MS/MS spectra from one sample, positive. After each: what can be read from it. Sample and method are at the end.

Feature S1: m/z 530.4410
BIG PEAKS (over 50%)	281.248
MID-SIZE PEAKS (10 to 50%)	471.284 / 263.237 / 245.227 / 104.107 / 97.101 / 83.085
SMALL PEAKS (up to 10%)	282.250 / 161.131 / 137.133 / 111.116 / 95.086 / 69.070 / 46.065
Ion formula probably C30H60NO6+. Estimated probability 0.58.
Assigned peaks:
  m/z 281.248 C18H33O2+
  m/z 263.237 C18H31O+
  m/z 245.227 C18H29+
  m/z 137.133 C10H17+
  m/z 111.116 C8H15+
  m/z 97.101 C7H13+
  m/z 95.086 C7H11+
  m/z 83.085 C6H11+
  m/z 69.070 C5H9+

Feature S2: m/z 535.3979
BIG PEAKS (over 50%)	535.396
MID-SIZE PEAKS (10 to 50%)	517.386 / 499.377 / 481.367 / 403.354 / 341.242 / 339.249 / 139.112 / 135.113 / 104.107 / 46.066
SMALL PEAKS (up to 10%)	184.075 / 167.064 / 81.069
Mass differences fit H2O to 517.386, 2 H2O to 499.377, 3 H2O to 481.367, C5H8O4 to 403.354. Low-mass fragments fit 139.112 C9H15O+, 104.107 C5H14NO+. Often a marker: 104.107 (choline); isomers are possible.

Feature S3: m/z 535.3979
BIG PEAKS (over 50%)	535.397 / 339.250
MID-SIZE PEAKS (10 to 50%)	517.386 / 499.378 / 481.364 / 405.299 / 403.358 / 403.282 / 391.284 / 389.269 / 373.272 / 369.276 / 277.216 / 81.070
Mass differences fit H2O to 517.386. Low-mass fragments fit 81.070 C6H9+.

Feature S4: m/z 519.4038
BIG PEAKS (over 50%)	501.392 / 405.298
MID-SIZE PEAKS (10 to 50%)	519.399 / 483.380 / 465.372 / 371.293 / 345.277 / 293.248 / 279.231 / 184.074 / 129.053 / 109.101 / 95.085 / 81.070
Ion formula probably C32H55O5+. Estimated probability 0.69.
Assigned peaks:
  m/z 519.399 C32H55O5+ precursor
  m/z 501.392 C32H53O4+ loss of H2O
  m/z 465.372 C32H49O2+ loss of 3 H2O
  m/z 405.298 C25H41O4+
  m/z 371.293 C25H39O2+
  m/z 279.231 C18H31O2+
  m/z 184.074 C9H12O4+•
  m/z 109.101 C8H13+
  m/z 95.085 C7H11+
  m/z 81.070 C6H9+

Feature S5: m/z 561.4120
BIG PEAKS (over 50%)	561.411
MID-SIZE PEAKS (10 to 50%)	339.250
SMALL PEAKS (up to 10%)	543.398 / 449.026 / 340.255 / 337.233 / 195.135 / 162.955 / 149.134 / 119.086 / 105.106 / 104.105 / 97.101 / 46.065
Ion formula probably C32H58NaO6+. Another ion of the same compound would help confirm this. Estimated probability 0.87.
Assigned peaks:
  m/z 561.411 C32H58NaO6+ precursor
  m/z 339.250 C18H36NaO4+
  m/z 195.135 C10H20NaO2+
  m/z 119.086 C9H11+
  m/z 97.101 C7H13+

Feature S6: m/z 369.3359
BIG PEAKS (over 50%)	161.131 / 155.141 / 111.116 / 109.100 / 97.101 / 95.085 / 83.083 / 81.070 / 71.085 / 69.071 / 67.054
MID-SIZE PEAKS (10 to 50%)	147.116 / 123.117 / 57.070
Ion C23H45O3+, likely [M+H]+ of C23H44O3; structure open. Estimated probability 0.83.
Assigned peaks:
  m/z 147.116 C11H15+
  m/z 123.117 C9H15+
  m/z 109.100 C8H13+
  m/z 97.101 C7H13+
  m/z 95.085 C7H11+
  m/z 81.070 C6H9+
  m/z 71.085 C5H11+
  m/z 69.071 C5H9+
  m/z 67.054 C5H7+
  m/z 57.070 C4H9+

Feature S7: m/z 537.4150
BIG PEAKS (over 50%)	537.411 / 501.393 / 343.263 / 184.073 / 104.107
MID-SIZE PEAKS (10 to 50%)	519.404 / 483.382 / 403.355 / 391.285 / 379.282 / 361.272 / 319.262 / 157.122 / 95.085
Mass differences fit H2O to 519.404, 2 H2O to 501.393, 3 H2O to 483.382. Low-mass fragments fit 157.122 C9H17O2+, 104.107 C5H14NO+, 95.085 C7H11+. Often a marker: 104.107 (choline); isomers are possible.

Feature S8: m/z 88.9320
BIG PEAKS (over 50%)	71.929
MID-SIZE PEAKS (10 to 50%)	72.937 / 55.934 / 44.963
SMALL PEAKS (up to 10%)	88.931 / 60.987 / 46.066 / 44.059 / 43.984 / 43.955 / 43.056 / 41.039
Likely inorganic or metal-containing ion. Estimated probability 0.80.

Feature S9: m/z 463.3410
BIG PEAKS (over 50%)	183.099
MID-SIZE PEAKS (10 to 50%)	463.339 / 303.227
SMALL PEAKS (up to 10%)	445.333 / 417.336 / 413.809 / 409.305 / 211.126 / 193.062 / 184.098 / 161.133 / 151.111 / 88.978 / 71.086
Ion formula probably C28H47O5+. Some main peaks are unassigned, so the spectrum may be mixed.

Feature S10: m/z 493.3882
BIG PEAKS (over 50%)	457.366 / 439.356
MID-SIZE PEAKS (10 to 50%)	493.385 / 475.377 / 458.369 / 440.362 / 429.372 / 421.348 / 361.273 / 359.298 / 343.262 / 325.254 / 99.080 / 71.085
Ion C30H53O5+, likely [M+H]+ of C30H52O5; structure open. Estimated probability 0.81.
Assigned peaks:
  m/z 493.385 C30H53O5+ precursor
  m/z 475.377 C30H51O4+ loss of H2O
  m/z 457.366 C30H49O3+ loss of 2 H2O
  m/z 439.356 C30H47O2+ loss of 3 H2O
  m/z 429.372 C29H49O2+ loss of CH2O2 + H2O
  m/z 361.273 C23H37O3+
  m/z 99.080 C6H11O+
  m/z 71.085 C5H11+

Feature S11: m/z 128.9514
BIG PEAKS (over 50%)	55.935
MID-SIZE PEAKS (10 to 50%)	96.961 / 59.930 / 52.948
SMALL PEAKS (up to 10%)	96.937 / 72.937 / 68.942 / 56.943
Likely inorganic or metal-containing ion. Estimated probability 0.80.

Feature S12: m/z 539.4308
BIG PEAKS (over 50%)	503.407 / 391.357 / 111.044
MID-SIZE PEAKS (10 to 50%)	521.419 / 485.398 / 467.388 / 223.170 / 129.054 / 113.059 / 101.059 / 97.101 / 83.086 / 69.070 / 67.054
Ion formula probably C32H59O6+. A better scan would help confirm this. Estimated probability 0.87.
Assigned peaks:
  m/z 521.419 C32H57O5+ loss of H2O
  m/z 503.407 C32H55O4+ loss of 2 H2O
  m/z 485.398 C32H53O3+ loss of 3 H2O
  m/z 467.388 C32H51O2+ loss of H8O4
  m/z 391.357 C26H47O2+
  m/z 223.170 C14H23O2+
  m/z 129.054 C6H9O3+
  m/z 113.059 C6H9O2+
  m/z 111.044 C6H7O2+
  m/z 101.059 C5H9O2+
  m/z 97.101 C7H13+
  m/z 83.086 C6H11+
  m/z 69.070 C5H9+
  m/z 67.054 C5H7+

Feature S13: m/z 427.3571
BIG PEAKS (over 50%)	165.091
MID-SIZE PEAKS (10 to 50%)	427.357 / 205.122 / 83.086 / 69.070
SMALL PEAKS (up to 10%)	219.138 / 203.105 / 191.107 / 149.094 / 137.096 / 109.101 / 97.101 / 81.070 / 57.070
Ion C29H47O2+, likely [M+H]+ of C29H46O2; structure open. Likely class: Prenol lipids. Estimated probability 0.83.
Assigned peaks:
  m/z 427.357 C29H47O2+ precursor
  m/z 219.138 C14H19O2+
  m/z 205.122 C13H17O2+
  m/z 191.107 C12H15O2+
  m/z 165.091 C10H13O2+
  m/z 137.096 C9H13O+
  m/z 109.101 C8H13+
  m/z 97.101 C7H13+
  m/z 83.086 C6H11+
  m/z 81.070 C6H9+
  m/z 69.070 C5H9+
  m/z 57.070 C4H9+
Possible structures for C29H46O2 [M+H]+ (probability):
  CC(C)=CCCC(C)=CCCC(C)CCCC1(C)CCc2c(C)c(O)c(C)c(C)c2O1, p=49%
  other, p=51%

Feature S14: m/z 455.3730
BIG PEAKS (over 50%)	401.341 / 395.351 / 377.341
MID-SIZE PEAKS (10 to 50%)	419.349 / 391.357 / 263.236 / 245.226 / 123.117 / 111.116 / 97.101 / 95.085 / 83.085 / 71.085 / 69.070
Ion C27H51O5+, likely [M+H]+ of C27H50O5; structure open. Estimated probability 0.71.
Assigned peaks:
  m/z 401.341 C27H45O2+ loss of 3 H2O
  m/z 395.351 C25H47O3+ loss of C2H4O2
  m/z 391.357 C26H47O2+ loss of CH2O2 + H2O
  m/z 377.341 C25H45O2+ loss of C2H6O3
  m/z 263.236 C18H31O+
  m/z 245.226 C18H29+
  m/z 123.117 C9H15+
  m/z 111.116 C8H15+
  m/z 97.101 C7H13+
  m/z 95.085 C7H11+
  m/z 83.085 C6H11+
  m/z 71.085 C5H11+
  m/z 69.070 C5H9+

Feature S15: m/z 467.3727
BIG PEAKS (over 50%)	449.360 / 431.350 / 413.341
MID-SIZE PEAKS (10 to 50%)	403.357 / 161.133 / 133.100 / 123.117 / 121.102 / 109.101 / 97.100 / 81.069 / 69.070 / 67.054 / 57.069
Ion formula probably C28H51O5+. Estimated probability 0.87.
Assigned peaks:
  m/z 431.350 C28H47O3+ loss of 2 H2O
  m/z 413.341 C28H45O2+ loss of 3 H2O
  m/z 403.357 C27H47O2+ loss of CH2O2 + H2O
  m/z 161.133 C12H17+
  m/z 133.100 C10H13+
  m/z 123.117 C9H15+
  m/z 109.101 C8H13+
  m/z 97.100 C7H13+
  m/z 81.069 C6H9+
  m/z 69.070 C5H9+
  m/z 67.054 C5H7+
  m/z 57.069 C4H9+
Possible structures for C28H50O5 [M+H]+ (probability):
  O=C(O)CC(O)(CCCCCCCCCCCC1(C2CCCCC2)CCCCC1)CC(=O)O, p=6%
  3-(11,11-dicyclohexylundecyl)-3-hydroxypentanedioic acid, O=C(O)CC(O)(CCCCCCCCCCC(C1CCCCC1)C1CCCCC1)CC(=O)O, p=4%
  other, p=90%

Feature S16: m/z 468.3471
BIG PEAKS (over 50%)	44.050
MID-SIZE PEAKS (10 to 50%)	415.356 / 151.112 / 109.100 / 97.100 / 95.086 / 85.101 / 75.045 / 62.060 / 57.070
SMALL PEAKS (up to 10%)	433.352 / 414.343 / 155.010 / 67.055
Ion formula probably C30H46NO3+. Estimated probability 0.52.
Assigned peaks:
  m/z 151.112 C10H15O+
  m/z 97.100 C7H13+
  m/z 95.086 C7H11+
  m/z 85.101 C6H13+
  m/z 75.045 C3H7O2+
  m/z 67.055 C5H7+
  m/z 62.060 C2H8NO+
  m/z 57.070 C4H9+
  m/z 44.050 C2H6N+

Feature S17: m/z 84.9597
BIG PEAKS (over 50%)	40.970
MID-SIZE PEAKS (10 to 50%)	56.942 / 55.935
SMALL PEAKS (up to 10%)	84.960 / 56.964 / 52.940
Likely inorganic or metal-containing ion. Estimated probability 0.80.

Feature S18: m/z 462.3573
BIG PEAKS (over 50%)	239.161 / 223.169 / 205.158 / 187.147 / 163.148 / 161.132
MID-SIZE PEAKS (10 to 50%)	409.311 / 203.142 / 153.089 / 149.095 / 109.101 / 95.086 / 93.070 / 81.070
Ion formula probably C28H48NO4+. Estimated probability 0.88.
Assigned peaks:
  m/z 223.169 C14H23O2+
  m/z 205.158 C14H21O+
  m/z 163.148 C12H19+
  m/z 161.132 C12H17+
  m/z 149.095 C10H13O+
  m/z 109.101 C8H13+
  m/z 95.086 C7H11+
  m/z 93.070 C7H9+
  m/z 81.070 C6H9+

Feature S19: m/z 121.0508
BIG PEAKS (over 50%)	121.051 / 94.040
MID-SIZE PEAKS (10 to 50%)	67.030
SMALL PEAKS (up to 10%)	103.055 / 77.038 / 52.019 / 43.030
Likely Purine, c1ncc2nc[nH]c2n1 (C5H4N4, [M+H]+). Estimated probability 0.86.
Assigned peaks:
  m/z 121.051 C5H5N4+ precursor
  m/z 94.040 C4H4N3+ loss of HCN
  m/z 67.030 C3H3N2+ loss of C2H2N2
  m/z 52.019 C3H2N+ loss of C2H3N3
Possible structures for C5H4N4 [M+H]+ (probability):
  Purine, c1ncc2nc[nH]c2n1, p=86%
  other, p=14%

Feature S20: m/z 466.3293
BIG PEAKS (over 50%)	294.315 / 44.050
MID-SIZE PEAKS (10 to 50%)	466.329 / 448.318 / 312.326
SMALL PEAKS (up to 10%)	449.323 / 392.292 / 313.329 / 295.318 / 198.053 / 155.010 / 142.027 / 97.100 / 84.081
Probably LPE O-18:1, C23H48NO6P, as [M+H]+. Estimated probability 0.84.
Assigned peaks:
  m/z 466.329 C23H49NO6P+ precursor
  m/z 448.318 C23H47NO5P+ loss of H2O
  m/z 392.292 C20H43NO4P+ loss of C3H6O2
  m/z 312.326 C20H42NO+
  m/z 294.315 C20H40N+
  m/z 155.010 C3H8O5P+
  m/z 44.050 C2H6N+

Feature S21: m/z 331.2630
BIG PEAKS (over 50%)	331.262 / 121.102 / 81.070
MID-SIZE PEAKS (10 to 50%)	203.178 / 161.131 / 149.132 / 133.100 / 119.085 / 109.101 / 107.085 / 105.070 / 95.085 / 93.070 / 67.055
Tentatively the lipid FA 22:4;O (C22H36O3, [M+H-H2O]+). Estimated probability 0.82.
Assigned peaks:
  m/z 331.262 C22H35O2+ precursor
  m/z 203.178 C15H23+
  m/z 149.132 C11H17+
  m/z 133.100 C10H13+
  m/z 121.102 C9H13+
  m/z 119.085 C9H11+
  m/z 109.101 C8H13+
  m/z 107.085 C8H11+
  m/z 105.070 C8H9+
  m/z 95.085 C7H11+
  m/z 93.070 C7H9+
  m/z 81.070 C6H9+
  m/z 67.055 C5H7+

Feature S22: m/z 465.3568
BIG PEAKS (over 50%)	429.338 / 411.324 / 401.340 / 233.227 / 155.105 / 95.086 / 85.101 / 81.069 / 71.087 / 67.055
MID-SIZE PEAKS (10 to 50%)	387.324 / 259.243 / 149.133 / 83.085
Mass differences fit 3 H2O to 411.324, CH2O2 + H2O to 401.340. Low-mass fragments fit 85.101 C6H13+, 83.085 C6H11+, 81.069 C6H9+, 67.055 C5H7+.

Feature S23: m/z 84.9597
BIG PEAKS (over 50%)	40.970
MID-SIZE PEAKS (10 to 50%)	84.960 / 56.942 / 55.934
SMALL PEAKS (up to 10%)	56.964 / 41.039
Likely inorganic or metal-containing ion. Estimated probability 0.80.

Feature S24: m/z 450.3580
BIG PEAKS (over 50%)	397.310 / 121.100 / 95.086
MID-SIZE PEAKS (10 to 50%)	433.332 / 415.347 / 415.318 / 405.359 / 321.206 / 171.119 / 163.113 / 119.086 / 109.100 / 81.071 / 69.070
Ion formula probably C27H48NO4+. Estimated probability 0.84.
Assigned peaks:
  m/z 433.332 C27H45O4+ loss of NH3
  m/z 405.359 C26H47NO2+•
  m/z 397.310 C27H41O2+ loss of 2 H2O + NH3
  m/z 321.206 C19H29O4+
  m/z 119.086 C9H11+
  m/z 109.100 C8H13+
  m/z 95.086 C7H11+
  m/z 69.070 C5H9+

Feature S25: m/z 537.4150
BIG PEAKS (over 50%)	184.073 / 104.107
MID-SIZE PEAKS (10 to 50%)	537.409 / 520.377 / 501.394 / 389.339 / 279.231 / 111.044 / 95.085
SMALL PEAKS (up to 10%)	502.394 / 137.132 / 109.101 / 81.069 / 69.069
Mass differences fit 2 H2O to 501.394. Low-mass fragments fit 111.044 C6H7O2+, 109.101 C8H13+, 104.107 C5H14NO+, 95.085 C7H11+, 81.069 C6H9+, 69.069 C5H9+. Often a marker: 104.107 (choline); isomers are possible.

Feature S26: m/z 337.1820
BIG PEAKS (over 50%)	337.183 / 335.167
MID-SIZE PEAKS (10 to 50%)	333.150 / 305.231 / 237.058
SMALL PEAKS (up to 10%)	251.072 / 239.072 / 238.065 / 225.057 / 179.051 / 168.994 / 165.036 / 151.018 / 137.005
Probably not a sample metabolite as such: iron adduct ion, FeC18H33O2+. Estimated probability 0.80.

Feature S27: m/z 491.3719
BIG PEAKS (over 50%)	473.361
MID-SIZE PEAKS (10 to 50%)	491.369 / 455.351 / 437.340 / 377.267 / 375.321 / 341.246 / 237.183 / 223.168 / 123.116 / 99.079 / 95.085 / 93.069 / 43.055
Ion formula probably C30H51O5+. Estimated probability 0.80.
Assigned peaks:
  m/z 491.369 C30H51O5+ precursor
  m/z 473.361 C30H49O4+ loss of H2O
  m/z 455.351 C30H47O3+ loss of 2 H2O
  m/z 437.340 C30H45O2+ loss of 3 H2O
  m/z 223.168 C14H23O2+
  m/z 123.116 C9H15+
  m/z 95.085 C7H11+
  m/z 93.069 C7H9+
  m/z 43.055 C3H7+

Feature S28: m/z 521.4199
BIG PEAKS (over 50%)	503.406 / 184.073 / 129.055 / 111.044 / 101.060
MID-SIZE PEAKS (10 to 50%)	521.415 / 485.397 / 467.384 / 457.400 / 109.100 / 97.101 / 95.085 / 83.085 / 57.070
Mass differences fit 2 H2O to 485.397. Low-mass fragments fit 129.055 C6H9O3+, 111.044 C6H7O2+, 101.060 C5H9O2+, 97.101 C7H13+, 95.085 C7H11+, 83.085 C6H11+, 57.070 C4H9+.

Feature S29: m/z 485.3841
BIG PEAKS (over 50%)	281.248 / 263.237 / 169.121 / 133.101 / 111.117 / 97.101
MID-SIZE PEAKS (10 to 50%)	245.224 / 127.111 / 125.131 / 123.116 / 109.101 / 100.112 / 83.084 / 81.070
Ion formula probably C28H53O6+. Another ion of the same compound would help confirm this. Estimated probability 0.79.
Assigned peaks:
  m/z 281.248 C18H33O2+
  m/z 263.237 C18H31O+
  m/z 133.101 C10H13+
  m/z 127.111 C8H15O+
  m/z 125.131 C9H17+
  m/z 123.116 C9H15+
  m/z 111.117 C8H15+
  m/z 109.101 C8H13+
  m/z 97.101 C7H13+
  m/z 81.070 C6H9+

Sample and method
Source: Homo sapiens
MS platform: 6545 Q-TOF LC/MS
Study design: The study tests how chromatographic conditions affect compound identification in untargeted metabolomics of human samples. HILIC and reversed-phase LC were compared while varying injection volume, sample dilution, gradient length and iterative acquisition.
Dose: 05 uL injection
Project: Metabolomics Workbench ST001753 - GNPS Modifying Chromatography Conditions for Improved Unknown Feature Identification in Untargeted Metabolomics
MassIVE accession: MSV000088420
